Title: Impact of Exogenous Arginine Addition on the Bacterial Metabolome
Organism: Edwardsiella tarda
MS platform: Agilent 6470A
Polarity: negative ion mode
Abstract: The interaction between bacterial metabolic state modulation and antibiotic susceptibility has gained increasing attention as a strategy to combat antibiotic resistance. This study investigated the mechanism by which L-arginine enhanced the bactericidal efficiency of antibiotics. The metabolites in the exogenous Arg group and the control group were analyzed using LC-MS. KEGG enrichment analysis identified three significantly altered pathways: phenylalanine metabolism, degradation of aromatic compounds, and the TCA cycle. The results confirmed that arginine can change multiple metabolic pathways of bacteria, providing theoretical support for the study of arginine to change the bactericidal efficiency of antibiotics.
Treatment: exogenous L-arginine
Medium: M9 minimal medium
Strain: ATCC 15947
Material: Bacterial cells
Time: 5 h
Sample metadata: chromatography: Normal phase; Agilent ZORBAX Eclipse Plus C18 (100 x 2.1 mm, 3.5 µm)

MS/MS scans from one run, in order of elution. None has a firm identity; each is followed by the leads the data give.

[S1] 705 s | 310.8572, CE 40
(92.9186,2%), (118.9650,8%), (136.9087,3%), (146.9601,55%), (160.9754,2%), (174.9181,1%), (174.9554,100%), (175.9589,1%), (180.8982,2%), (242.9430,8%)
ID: Reads as inorganic or metal-containing ion. The spectrum may be mixed.

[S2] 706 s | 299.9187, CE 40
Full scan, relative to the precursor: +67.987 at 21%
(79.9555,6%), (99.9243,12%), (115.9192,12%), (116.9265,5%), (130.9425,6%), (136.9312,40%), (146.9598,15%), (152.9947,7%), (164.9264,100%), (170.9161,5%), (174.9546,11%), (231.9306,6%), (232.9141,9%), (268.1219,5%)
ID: Reads as inorganic or metal-containing ion.

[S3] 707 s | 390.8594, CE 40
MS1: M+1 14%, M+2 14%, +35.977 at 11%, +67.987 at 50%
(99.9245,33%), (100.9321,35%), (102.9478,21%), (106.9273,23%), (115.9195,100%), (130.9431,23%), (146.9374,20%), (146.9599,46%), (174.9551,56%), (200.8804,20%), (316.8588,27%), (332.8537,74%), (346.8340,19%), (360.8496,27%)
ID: Reads as inorganic or metal-containing ion.
